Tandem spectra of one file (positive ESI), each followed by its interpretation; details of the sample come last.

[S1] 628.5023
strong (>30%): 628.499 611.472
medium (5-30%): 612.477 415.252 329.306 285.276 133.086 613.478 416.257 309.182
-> [M+NH4]+ of C32H66O10; a weak lead is CCCCCCCCCCCCCCOCCOCCOCCOCCOCCOCCOCCOCCOCCO or something close to it. Class: Organooxygen compounds. Observed at 1816 s.
Chance of each structure for C32H66O10 [M+NH4]+: CCCCCCCCCCCCCCOCCOCCOCCOCCOCCOCCOCCOCCOCCO, p=0.53; none of these, p=0.47
Assigned peaks: 628.499 = C32H70NO10+ precursor; 611.472 = C32H67O10+ loss of NH3; 415.252 = C18H39O10+; 329.306 = C20H41O3+; 285.276 = C18H37O2+; 133.086 = C6H13O3+

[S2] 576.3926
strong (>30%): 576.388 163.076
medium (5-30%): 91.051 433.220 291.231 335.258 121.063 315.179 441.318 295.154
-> Likely formula C33H50O7 ([M+NH4]+, ion C33H54NO7+). Observed at 1831 s.
Assigned peaks: 576.388 = C33H54NO7+ precursor; 441.318 = C25H45O6+ loss of C8H9NO; 433.220 = C24H33O7+ loss of C9H21N; 335.258 = C21H35O3+; 315.179 = C16H27O6+; 295.154 = C16H23O5+; 291.231 = C19H31O2+; 163.076 = C10H11O2+; 121.063 = C8H9O+

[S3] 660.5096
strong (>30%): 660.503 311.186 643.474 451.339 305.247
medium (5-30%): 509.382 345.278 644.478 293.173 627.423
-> Best ion formula, uncertain: C36H70NO9+. Observed at 1835 s.
Assigned peaks: 660.503 = C36H70NO9+ precursor; 643.474 = C36H67O9+ loss of NH3; 345.278 = C23H37O2+; 311.186 = C17H27O5+; 305.247 = C20H33O2+; 293.173 = C17H25O4+

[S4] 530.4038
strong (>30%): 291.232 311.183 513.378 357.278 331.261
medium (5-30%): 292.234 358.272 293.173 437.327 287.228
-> Best ion formula, uncertain: C29H56NO7+. A better scan would help confirm this. Observed at 1660 s.

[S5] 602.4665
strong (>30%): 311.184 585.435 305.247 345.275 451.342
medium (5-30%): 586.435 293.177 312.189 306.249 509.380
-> Best ion formula, uncertain: C33H64NO8+. Observed at 1792 s.
Assigned peaks: 585.435 = C33H61O8+ loss of NH3; 509.380 = C30H53O6+ loss of C3H11NO2; 311.184 = C17H27O5+; 305.247 = C20H33O2+

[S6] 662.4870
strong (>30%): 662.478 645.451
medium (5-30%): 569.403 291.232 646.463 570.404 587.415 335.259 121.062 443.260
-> Likely formula C35H64O10 ([M+NH4]+, ion C35H68NO10+). Observed at 1637 s.
Assigned peaks: 662.478 = C35H68NO10+ precursor; 645.451 = C35H65O10+ loss of NH3; 587.415 = C32H59O9+ loss of C3H9NO; 569.403 = C32H57O8+ loss of C3H11NO2; 335.259 = C21H35O3+; 291.232 = C19H31O2+

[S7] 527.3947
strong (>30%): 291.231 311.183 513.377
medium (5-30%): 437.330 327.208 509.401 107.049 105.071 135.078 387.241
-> Best ion formula, uncertain: C30H55O7+. Another ion of the same compound would help confirm this. Observed at 1739 s.
Assigned peaks: 513.377 = C29H53O7+ loss of CH2; 311.183 = C17H27O5+; 291.231 = C19H31O2+; 107.049 = C7H7O+; 105.071 = C8H9+

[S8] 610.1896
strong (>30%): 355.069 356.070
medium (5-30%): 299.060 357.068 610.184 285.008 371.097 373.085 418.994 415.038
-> Reads as siloxane background ion. Observed at 1650 s.

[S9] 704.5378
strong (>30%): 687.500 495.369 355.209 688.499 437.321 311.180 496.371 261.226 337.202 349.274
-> Losses from the precursor: NH3 to 687.500. Observed at 1826 s.

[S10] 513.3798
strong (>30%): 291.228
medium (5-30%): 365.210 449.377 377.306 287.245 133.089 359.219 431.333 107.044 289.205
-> Best ion formula, uncertain: C29H53O7+. Another ion of the same compound would help confirm this. Observed at 1690 s.

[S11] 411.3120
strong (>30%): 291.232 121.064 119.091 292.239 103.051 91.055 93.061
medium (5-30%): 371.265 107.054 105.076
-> Best ion formula, uncertain: C24H43O5+. Another ion of the same compound would help confirm this. Observed at 1633 s.

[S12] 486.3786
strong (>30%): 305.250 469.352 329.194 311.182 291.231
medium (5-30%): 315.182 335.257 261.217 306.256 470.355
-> Losses from the precursor: NH3 to 469.352. Observed at 1673 s.

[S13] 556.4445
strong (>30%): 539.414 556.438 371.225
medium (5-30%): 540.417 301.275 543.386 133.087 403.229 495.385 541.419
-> [M+NH4]+ of C28H58O9; a weak lead is Octaethylene glycol monododecyl ether, CCCCCCCCCCCCOCCOCCOCCOCCOCCOCCOCCOCCO or something close to it. Class: Organooxygen compounds. Observed at 1625 s.
Chance of each structure for C28H58O9 [M+NH4]+: Octaethylene glycol monododecyl ether, CCCCCCCCCCCCOCCOCCOCCOCCOCCOCCOCCOCCO, p=0.67; none of these, p=0.33
Assigned peaks: 556.438 = C28H62NO9+ precursor; 539.414 = C28H59O9+ loss of NH3; 495.385 = C26H55O8+ loss of C2H7NO; 371.225 = C16H35O9+ loss of C12H27N; 133.087 = C6H13O3+

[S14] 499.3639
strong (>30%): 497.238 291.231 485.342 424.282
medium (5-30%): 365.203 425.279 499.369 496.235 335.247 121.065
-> Best ion formula, uncertain: C28H51O7+. Another ion of the same compound would help confirm this. Observed at 1620 s.

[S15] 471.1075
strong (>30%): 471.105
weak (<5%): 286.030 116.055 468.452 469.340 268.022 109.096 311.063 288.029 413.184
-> Losses from the precursor: C8H13NO5 to 268.022. Observed at 1911 s.

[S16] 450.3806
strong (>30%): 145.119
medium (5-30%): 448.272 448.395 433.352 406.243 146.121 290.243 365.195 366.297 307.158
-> Losses from the precursor: NH3 to 433.352. Observed at 1616 s.

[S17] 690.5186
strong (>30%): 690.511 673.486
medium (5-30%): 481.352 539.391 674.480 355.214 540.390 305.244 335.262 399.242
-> Best ion formula, uncertain: C37H72NO10+. Observed at 1762 s.
Assigned peaks: 690.511 = C37H72NO10+ precursor; 674.480 = C36H68NO10+ loss of CH4; 673.486 = C37H69O10+ loss of NH3; 305.244 = C20H33O2+

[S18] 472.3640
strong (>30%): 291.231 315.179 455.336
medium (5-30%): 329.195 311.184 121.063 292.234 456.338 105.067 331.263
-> Likely formula C26H46O6 ([M+NH4]+, ion C26H50NO6+). Much of the strong signal is not assigned to this ion. Observed at 1624 s.

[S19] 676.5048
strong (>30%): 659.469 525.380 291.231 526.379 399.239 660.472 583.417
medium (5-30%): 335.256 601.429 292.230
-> Best ion formula, uncertain: C36H70NO10+. Observed at 1699 s.
Assigned peaks: 659.469 = C36H67O10+ loss of NH3; 601.429 = C33H61O9+ loss of C3H9NO; 583.417 = C33H59O8+ loss of C3H11NO2; 335.256 = C21H35O3+; 291.231 = C19H31O2+

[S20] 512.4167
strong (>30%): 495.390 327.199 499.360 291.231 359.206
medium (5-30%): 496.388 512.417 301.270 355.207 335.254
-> The ion is C26H58NO8+. A better scan would help confirm this. Observed at 1629 s.

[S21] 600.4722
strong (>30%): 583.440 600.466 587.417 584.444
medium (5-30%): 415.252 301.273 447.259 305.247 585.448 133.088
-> Likely Polidocanol, CCCCCCCCCCCCOCCOCCOCCOCCOCCOCCOCCOCCOCCO or a close isomer (C30H62O10, [M+NH4]+). Class: Organooxygen compounds. Observed at 1617 s.
Chance of each structure for C30H62O10 [M+NH4]+: Polidocanol, CCCCCCCCCCCCOCCOCCOCCOCCOCCOCCOCCOCCOCCO, p=0.72; none of these, p=0.28
Assigned peaks: 600.466 = C30H66NO10+ precursor; 583.440 = C30H63O10+ loss of NH3; 415.252 = C18H39O10+ loss of C12H27N; 305.247 = C20H33O2+; 301.273 = C18H37O3+

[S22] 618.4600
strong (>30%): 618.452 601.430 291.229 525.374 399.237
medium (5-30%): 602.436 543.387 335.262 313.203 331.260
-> Best ion formula, uncertain: C33H64NO9+. Observed at 1647 s.
Assigned peaks: 618.452 = C33H64NO9+ precursor; 601.430 = C33H61O9+ loss of NH3; 543.387 = C30H55O8+ loss of C3H9NO; 525.374 = C30H53O7+ loss of C3H11NO2; 331.260 = C22H35O2+; 291.229 = C19H31O2+

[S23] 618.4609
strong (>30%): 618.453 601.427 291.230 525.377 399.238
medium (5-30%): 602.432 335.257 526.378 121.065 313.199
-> Likely formula C33H60O9 ([M+NH4]+, ion C33H64NO9+). Observed at 1666 s.
Assigned peaks: 618.453 = C33H64NO9+ precursor; 601.427 = C33H61O9+ loss of NH3; 525.377 = C30H53O7+ loss of C3H11NO2; 335.257 = C21H35O3+; 313.199 = C17H29O5+; 291.230 = C19H31O2+; 121.065 = C8H9O+

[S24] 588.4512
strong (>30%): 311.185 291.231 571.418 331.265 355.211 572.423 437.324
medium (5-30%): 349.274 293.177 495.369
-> Best ion formula, uncertain: C32H62NO8+. Observed at 1729 s.
Assigned peaks: 571.418 = C32H59O8+ loss of NH3; 495.369 = C29H51O6+ loss of C3H11NO2; 311.185 = C17H27O5+; 291.231 = C19H31O2+

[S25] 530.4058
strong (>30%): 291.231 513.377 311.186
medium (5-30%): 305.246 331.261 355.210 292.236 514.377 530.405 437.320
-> Best ion formula, uncertain: C29H56NO7+. Observed at 1670 s.
Assigned peaks: 530.405 = C29H56NO7+ precursor; 513.377 = C29H53O7+ loss of NH3; 437.320 = C26H45O5+ loss of C3H11NO2; 291.231 = C19H31O2+

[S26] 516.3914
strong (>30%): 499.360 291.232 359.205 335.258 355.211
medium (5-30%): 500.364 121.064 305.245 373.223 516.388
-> Likely formula C28H50O7 ([M+NH4]+, ion C28H54NO7+). Observed at 1618 s.

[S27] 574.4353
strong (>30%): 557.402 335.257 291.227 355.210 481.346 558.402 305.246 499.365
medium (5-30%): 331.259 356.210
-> Best ion formula, uncertain: C31H60NO8+. Observed at 1658 s.
Assigned peaks: 557.402 = C31H57O8+ loss of NH3; 499.365 = C28H51O7+ loss of C3H9NO; 481.346 = C28H49O6+ loss of C3H11NO2; 305.246 = C20H33O2+; 291.227 = C19H31O2+

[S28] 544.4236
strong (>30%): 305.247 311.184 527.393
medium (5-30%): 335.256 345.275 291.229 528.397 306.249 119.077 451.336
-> Likely formula C30H54O7 ([M+NH4]+, ion C30H58NO7+). Observed at 1744 s.

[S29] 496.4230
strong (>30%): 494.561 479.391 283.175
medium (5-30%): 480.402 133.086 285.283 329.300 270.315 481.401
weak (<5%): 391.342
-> Likely formula C26H54O7 ([M+NH4]+, ion C26H58NO7+). Observed at 1829 s.

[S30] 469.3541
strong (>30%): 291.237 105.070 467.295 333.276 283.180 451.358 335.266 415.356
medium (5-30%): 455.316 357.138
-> Unassigned. Observed at 1702 s.

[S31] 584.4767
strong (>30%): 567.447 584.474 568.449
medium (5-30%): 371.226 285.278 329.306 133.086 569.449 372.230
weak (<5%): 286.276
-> [M+NH4]+ of C30H62O9; a weak lead is CCCCCCCCCCCCCCOCCOCCOCCOCCOCCOCCOCCOCCO or something close to it. Class: Organooxygen compounds. Observed at 1822 s.
Chance of each structure for C30H62O9 [M+NH4]+: CCCCCCCCCCCCCCOCCOCCOCCOCCOCCOCCOCCOCCO, p=0.55; none of these, p=0.45
Assigned peaks: 584.474 = C30H66NO9+ precursor; 567.447 = C30H63O9+ loss of NH3; 371.226 = C16H35O9+; 285.278 = C18H37O2+; 133.086 = C6H13O3+

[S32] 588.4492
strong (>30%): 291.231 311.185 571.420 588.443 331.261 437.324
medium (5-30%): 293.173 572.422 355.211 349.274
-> Likely formula C32H58O8 ([M+NH4]+, ion C32H62NO8+). Observed at 1741 s.
Assigned peaks: 588.443 = C32H62NO8+ precursor; 571.420 = C32H59O8+ loss of NH3; 311.185 = C17H27O5+; 293.173 = C17H25O4+; 291.231 = C19H31O2+

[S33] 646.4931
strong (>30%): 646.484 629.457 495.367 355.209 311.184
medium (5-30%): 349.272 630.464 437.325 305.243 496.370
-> Best ion formula, uncertain: C35H68NO9+. Observed at 1782 s.
Assigned peaks: 646.484 = C35H68NO9+ precursor; 629.457 = C35H65O9+ loss of NH3; 355.209 = C19H31O6+; 349.272 = C22H37O3+; 311.184 = C17H27O5+; 305.243 = C20H33O2+

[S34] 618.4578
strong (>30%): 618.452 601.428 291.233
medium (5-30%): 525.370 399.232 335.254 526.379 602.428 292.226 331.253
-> Best ion formula, uncertain: C33H64NO9+. A better scan would help confirm this. Observed at 1638 s.
Assigned peaks: 618.452 = C33H64NO9+ precursor; 602.428 = C32H60NO9+ loss of CH4; 601.428 = C33H61O9+ loss of NH3; 525.370 = C30H53O7+ loss of C3H11NO2; 335.254 = C21H35O3+; 292.226 = C18H30NO2+; 291.233 = C19H31O2+

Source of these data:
Organism or sample type: Streptomyces
MS platform: micrOTOF-Q II
Preparation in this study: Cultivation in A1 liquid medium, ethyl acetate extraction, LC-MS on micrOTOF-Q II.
Sample: method: micrOTOF-Q II; strain: BRB-033; extract: ethyl acetate; medium: A1 liquid medium; material: bacterial culture extract
Project: Marine Bacteria from Sao / Brazil
Repository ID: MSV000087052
